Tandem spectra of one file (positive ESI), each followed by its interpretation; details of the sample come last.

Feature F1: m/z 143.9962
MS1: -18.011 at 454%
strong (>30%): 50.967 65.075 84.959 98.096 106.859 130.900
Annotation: Likely inorganic or metal-containing ion. (p = 0.65). Retention time: 721 s. CE 35.

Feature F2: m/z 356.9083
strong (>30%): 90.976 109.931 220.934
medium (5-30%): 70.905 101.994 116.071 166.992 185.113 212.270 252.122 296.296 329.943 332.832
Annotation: Likely inorganic or metal-containing ion. This scan alone may not settle the call. (p = 0.78). Retention time: 721 s. CE 35.

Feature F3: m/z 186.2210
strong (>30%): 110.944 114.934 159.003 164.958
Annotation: Ion formula C12H28N+; adduct and structure open. Some main peaks are unassigned, so the spectrum may be mixed. Retention time: 721 s. CE 35.

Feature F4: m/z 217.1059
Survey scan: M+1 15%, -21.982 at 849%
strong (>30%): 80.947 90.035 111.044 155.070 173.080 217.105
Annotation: Best ion formula, uncertain: C9H14N4NaO+. Retention time: 721 s. CE 35.

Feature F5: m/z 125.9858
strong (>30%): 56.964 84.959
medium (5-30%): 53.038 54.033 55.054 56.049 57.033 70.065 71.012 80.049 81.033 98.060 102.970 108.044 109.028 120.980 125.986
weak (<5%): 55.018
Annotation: Likely calcium adduct ion: CaC3H4NO2+. (p = 0.65) The spectrum may be mixed. Retention time: 721 s. CE 35.

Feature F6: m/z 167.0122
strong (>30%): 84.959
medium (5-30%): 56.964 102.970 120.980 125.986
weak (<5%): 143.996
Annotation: Likely inorganic or metal-containing ion. (p = 0.80). Retention time: 721 s. CE 35.

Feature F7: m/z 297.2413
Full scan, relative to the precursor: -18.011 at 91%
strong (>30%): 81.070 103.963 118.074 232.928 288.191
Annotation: Best ion formula, uncertain: C18H33O3+. Some main peaks are unassigned, so the spectrum may be mixed. Retention time: 722 s. CE 35.

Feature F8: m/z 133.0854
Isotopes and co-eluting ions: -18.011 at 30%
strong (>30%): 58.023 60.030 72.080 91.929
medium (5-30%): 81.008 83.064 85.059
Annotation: C6H13O3+; most likely C6H12O3 as [M+H]+. No structure assigned. Some main peaks are unassigned, so the spectrum may be mixed. Retention time: 722 s. CE 35.

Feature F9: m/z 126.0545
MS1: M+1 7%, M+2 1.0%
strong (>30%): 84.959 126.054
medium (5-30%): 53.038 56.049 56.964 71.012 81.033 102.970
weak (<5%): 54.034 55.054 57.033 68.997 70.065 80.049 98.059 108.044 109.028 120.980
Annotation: Fragment formulas: 81.033 C5H5O+, 53.038 C4H5+. C6H8NO2+; most likely C6H7NO2 as [M+H]+. No structure assigned. Retention time: 722 s. CE 35.

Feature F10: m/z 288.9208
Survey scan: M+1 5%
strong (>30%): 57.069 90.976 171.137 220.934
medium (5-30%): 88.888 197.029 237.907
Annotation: No confident match or formula. Retention time: 722 s. CE 35.

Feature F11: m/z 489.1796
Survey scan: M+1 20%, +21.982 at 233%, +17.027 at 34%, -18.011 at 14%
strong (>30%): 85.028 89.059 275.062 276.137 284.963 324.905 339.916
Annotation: Best ion formula, uncertain: C18H33O15+. Retention time: 722 s. CE 35.

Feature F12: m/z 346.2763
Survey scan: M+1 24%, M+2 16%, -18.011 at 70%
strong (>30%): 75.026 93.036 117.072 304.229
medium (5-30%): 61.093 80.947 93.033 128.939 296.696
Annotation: Ranked ion formulas (unconfirmed): C19H40NO2S+ (score 0.35, explains 70%). Mass differences fit C3H6 to 304.229. Retention time: 723 s. CE 35.

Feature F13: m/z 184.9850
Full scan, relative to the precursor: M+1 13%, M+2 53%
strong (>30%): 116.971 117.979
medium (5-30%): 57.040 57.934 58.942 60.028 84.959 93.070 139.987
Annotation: Likely inorganic or metal-containing ion. (p = 0.80). Retention time: 723 s. CE 35.

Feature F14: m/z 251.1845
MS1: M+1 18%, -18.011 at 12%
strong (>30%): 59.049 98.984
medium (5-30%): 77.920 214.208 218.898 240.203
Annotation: Ion formula C12H27O5+; adduct and structure open. This scan alone may not settle the call. Some main peaks are unassigned, so the spectrum may be mixed. Retention time: 723 s. CE 35.

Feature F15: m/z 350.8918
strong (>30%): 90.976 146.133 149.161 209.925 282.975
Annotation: Likely inorganic or metal-containing ion. (p = 0.65). Retention time: 723 s. CE 35.

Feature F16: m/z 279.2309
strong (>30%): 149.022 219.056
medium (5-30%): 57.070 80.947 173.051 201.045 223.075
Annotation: Best ion formula, uncertain: C18H31O2+. This ion alone may not settle the call. The spectrum may be mixed. Retention time: 723 s. CE 35.

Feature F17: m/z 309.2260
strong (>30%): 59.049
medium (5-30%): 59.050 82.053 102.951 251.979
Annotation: Tentatively PPG (5), CC(O)COC(C)COC(C)COC(C)COC(C)CO (C15H32O6, [M+H]+). (p = 0.51). Retention time: 724 s. CE 35.
Structure candidates for C15H32O6 [M+H]+, most likely first: PPG (5), CC(O)COC(C)COC(C)COC(C)COC(C)CO (0.51) | something else (0.49)

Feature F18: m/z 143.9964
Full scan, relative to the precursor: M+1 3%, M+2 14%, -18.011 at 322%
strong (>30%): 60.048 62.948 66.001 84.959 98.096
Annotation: Likely inorganic or metal-containing ion. This scan alone may not settle the call. (p = 0.78). Retention time: 724 s. CE 35.

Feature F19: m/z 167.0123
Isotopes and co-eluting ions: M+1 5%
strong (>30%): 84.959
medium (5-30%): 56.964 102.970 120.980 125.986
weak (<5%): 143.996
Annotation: Likely calcium adduct ion: CaC5H7N2O2+. (p = 0.75). Retention time: 724 s. CE 35.

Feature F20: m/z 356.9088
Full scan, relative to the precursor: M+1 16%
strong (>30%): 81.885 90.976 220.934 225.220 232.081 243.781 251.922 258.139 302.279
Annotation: Likely inorganic or metal-containing ion. This scan alone may not settle the call. (p = 0.78). Retention time: 725 s. CE 35.

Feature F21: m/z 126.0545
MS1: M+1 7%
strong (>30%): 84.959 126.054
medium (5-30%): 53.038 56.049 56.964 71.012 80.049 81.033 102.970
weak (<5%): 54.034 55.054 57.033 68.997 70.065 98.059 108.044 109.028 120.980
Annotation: Fragments: 81.033 C5H5O+, 80.049 C5H6N+, 71.012 C3H3O2+, 56.049 C3H6N+, 54.034 C3H4N+, 53.038 C4H5+. C6H8NO2+; most likely C6H7NO2 as [M+H]+. No structure assigned. Retention time: 725 s. CE 35.

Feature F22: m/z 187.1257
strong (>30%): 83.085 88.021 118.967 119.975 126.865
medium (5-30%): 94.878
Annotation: Ion formula C9H19N2S+; adduct and structure open. This scan alone may not settle the call. Some main peaks are unassigned, so the spectrum may be mixed. The spectrum may be mixed. Retention time: 725 s. CE 35.

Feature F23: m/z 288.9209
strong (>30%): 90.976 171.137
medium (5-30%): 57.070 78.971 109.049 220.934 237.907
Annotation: Not annotated. Retention time: 725 s. CE 35.

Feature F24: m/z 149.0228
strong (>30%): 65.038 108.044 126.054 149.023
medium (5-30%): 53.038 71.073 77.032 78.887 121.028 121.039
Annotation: Fragment formulas: 121.028 C7H5O2+, 65.038 C5H5+. Best ion formula, uncertain: C8H5O3+. Some main peaks are unassigned, so the spectrum may be mixed. The spectrum may be mixed. Retention time: 726 s. CE 35.

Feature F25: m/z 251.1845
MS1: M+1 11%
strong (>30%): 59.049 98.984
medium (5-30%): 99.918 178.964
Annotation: Best ion formula, uncertain: C12H27O5+. (p = 0.78). Retention time: 727 s. CE 35.
Structure candidates for C12H26O5 [M+H]+, most likely first: Tetrapropylene glycol, CC(O)COC(C)COC(C)COC(C)CO (0.40) | something else (0.60)

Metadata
Organism or sample type: Homo sapiens
Instrument: Obitrap ID-X Tribrid
Decomposition stage: Fresh
Time: 2-10 days (fresh, pre-placement)
Material: tibial bone
Method: HILIC, positive ESI, metabolomics
Clinical group: deceased body donor
Data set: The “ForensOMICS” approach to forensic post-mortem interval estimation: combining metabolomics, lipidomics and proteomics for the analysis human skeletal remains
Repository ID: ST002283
